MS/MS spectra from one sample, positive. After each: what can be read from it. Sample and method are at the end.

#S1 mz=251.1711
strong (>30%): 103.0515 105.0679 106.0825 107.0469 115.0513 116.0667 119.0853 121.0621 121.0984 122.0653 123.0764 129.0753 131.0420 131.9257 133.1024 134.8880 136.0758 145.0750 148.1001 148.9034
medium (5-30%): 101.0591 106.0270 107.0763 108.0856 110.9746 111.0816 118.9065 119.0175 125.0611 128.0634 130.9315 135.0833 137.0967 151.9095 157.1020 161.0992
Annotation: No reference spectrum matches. Formula: undetermined. Eluted at 19.5 min.

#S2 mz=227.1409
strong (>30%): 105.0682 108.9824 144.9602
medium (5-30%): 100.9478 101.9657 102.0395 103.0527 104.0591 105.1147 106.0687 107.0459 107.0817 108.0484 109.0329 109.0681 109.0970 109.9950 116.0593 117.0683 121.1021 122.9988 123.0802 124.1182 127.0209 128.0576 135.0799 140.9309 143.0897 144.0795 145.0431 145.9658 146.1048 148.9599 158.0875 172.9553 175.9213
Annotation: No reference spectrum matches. Formula: undetermined. Low-mass fragments fit 107.0817 C3H11N2O2+. Eluted at 20.0 min.

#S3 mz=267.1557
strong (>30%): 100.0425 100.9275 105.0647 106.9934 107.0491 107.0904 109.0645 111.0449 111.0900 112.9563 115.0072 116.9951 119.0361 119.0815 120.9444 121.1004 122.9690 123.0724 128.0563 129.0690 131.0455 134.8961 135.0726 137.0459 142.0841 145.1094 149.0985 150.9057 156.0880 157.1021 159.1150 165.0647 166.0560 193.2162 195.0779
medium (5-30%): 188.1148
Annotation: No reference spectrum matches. Formula: undetermined. Low-mass fragments fit 137.0459 C5H5N4O+, 119.0815 C4H11N2O2+. Eluted at 20.5 min.

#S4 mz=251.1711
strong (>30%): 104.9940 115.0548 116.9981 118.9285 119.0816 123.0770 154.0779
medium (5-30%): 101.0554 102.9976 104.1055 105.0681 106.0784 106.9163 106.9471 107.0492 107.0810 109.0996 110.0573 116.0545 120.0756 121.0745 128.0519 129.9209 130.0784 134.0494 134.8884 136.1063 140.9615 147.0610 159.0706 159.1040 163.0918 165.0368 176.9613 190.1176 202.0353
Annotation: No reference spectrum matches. Formula: undetermined. Low-mass fragments fit 119.0816 C4H11N2O2+. Eluted at 19.8 min.

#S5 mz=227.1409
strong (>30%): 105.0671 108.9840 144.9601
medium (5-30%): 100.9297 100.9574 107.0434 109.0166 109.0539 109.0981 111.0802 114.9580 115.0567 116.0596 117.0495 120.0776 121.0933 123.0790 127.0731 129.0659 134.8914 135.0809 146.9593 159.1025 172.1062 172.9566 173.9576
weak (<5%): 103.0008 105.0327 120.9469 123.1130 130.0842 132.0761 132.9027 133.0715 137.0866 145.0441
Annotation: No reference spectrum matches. Formula: undetermined. Low-mass fragments fit 135.0809 C9H11O+, 129.0659 C5H9N2O2+, 111.0802 C7H11O+. Eluted at 19.5 min.

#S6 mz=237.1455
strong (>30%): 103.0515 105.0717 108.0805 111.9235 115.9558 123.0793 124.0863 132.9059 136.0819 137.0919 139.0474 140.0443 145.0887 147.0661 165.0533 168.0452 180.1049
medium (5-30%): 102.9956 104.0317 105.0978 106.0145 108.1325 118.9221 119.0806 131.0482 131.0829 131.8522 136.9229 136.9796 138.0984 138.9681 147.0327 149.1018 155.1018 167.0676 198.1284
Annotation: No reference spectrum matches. Formula: undetermined. Low-mass fragments fit 147.0661 C7H7N4+. Eluted at 20.4 min.

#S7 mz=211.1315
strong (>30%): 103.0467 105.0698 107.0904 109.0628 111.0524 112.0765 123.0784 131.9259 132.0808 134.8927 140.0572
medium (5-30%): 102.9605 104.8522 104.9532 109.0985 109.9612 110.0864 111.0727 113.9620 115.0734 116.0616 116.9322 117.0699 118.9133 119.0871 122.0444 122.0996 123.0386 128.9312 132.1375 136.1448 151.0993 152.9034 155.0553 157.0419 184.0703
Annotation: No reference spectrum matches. Formula: undetermined. Low-mass fragments fit 132.0808 C9H10N+, 105.0698 C8H9+. Eluted at 19.3 min.

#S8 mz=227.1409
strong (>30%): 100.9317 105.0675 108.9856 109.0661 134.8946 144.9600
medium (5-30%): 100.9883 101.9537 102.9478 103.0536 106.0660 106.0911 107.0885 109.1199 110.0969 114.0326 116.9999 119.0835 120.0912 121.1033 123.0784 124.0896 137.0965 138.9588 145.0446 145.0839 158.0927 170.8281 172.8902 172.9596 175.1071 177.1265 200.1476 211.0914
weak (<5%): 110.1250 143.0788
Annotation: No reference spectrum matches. Formula: undetermined. Low-mass fragments fit 137.0965 C9H13O+, 110.0969 C7H12N+. Eluted at 20.2 min.

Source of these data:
Listed for the study as a whole: rat, mouse
Acquired on: 6530 QTOF/MS
Preparation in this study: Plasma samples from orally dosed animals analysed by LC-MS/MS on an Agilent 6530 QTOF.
This injection: time: 4 h; material: plasma
Study: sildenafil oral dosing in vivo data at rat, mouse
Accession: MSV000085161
